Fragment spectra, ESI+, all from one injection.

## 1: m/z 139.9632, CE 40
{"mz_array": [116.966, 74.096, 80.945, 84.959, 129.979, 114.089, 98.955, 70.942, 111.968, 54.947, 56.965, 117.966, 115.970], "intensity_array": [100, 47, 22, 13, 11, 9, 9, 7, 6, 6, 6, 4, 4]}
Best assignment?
Reads as inorganic or metal-containing ion. (p = 0.80) The spectrum may be mixed. tR 1.4 min.

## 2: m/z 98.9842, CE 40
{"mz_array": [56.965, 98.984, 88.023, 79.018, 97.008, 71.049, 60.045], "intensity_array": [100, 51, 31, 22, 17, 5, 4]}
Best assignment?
No confident formula. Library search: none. The spectrum may be mixed. tR 1.5 min.

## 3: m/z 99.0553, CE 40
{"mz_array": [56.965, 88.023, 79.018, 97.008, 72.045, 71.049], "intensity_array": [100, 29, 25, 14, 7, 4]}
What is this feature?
Ion formula probably C4H7N2O+. This spectrum alone may not be enough to confirm it. Some main peaks are unassigned, so the spectrum may be mixed. The spectrum may be mixed. tR 1.5 min.

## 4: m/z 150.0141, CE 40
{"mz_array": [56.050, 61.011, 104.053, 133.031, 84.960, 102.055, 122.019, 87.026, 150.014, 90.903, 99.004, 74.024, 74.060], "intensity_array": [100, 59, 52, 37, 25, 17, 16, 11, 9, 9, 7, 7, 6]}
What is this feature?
Reads as inorganic or metal-containing ion. This scan alone may not settle the call. (p = 0.78) The spectrum may be mixed. tR 1.5 min.

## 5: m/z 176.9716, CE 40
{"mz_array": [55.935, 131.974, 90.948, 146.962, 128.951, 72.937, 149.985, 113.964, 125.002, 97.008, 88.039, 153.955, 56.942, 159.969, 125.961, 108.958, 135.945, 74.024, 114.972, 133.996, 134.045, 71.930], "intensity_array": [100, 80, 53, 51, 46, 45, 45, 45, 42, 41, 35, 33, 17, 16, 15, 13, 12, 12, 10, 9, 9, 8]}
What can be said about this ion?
Reads as inorganic or metal-containing ion. (p = 0.80). tR 1.5 min.

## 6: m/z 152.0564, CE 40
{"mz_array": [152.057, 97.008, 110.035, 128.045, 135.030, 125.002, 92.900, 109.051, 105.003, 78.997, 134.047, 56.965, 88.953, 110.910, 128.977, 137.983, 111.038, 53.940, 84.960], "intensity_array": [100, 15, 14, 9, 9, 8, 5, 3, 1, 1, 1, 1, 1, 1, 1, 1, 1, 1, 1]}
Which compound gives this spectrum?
Ion formula probably C5H6N5O+. This spectrum alone may not be enough to confirm it. tR 1.5 min.

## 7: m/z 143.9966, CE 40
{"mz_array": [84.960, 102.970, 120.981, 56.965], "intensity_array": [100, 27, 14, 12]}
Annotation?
Reads as inorganic or metal-containing ion. (p = 0.80). tR 1.5 min.

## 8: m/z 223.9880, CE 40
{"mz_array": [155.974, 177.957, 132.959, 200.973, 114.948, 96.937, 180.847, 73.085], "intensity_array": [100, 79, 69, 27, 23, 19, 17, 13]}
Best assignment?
Reads as inorganic or metal-containing ion. (p = 0.80). tR 1.5 min.

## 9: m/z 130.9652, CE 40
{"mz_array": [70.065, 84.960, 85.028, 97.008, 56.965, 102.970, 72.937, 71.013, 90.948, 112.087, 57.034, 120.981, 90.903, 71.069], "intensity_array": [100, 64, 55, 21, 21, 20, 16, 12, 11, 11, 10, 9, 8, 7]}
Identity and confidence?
Likely calcium adduct ion: CaC2H3O4+. (p = 0.53) The spectrum may be mixed. tR 1.5 min.

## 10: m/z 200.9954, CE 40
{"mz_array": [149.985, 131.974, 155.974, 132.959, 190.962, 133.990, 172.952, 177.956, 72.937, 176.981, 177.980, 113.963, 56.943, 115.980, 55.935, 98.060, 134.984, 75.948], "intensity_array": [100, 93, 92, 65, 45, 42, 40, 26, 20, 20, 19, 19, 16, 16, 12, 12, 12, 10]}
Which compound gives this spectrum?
Reads as inorganic or metal-containing ion. (p = 0.80) The spectrum may be mixed. tR 1.5 min.

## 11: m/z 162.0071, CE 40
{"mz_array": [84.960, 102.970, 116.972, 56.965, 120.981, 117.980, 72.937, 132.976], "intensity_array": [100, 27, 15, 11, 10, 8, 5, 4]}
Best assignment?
Reads as metal adduct ion. (p = 0.64) The spectrum may be mixed. tR 1.6 min.

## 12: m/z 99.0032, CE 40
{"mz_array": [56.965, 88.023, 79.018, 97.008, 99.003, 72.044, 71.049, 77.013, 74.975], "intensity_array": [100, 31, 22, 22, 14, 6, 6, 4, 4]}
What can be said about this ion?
No confident formula. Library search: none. The spectrum may be mixed. tR 1.6 min.

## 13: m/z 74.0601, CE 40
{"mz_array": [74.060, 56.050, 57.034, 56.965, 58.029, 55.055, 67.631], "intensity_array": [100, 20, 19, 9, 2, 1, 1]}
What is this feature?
Ion C3H8NO+, likely [M+H]+ of C3H7NO; structure open. (p = 0.99). tR 1.6 min.
Structure candidates for C3H7NO [M+H]+, most likely first: Aminoacetone, CC(=O)CN: 43%; Propanamide, CCC(N)=O: 4%; 3-Aminopropanal, NCCC=O: 3%; none of these: 50%
Assigned peaks: 74.060: C3H8NO+ precursor; 58.029: C2H4NO+; 57.034: C3H5O+; 56.050: C3H6N+

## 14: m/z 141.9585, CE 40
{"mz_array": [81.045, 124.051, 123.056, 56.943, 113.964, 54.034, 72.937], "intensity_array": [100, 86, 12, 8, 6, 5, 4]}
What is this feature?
Reads as inorganic or metal-containing ion. This scan alone may not settle the call. (p = 0.78) The spectrum may be mixed. tR 1.6 min.

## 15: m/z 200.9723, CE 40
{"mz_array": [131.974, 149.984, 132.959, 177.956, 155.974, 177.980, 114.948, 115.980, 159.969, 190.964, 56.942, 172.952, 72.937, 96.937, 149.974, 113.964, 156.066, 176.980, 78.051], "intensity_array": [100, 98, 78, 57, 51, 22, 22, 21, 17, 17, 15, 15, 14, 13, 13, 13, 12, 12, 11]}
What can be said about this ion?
Reads as inorganic or metal-containing ion. (p = 0.80) The spectrum may be mixed. tR 1.6 min.

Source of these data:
Organism: Canis lupus familiaris
MS platform: Thermo Q Exactive Orbitrap
This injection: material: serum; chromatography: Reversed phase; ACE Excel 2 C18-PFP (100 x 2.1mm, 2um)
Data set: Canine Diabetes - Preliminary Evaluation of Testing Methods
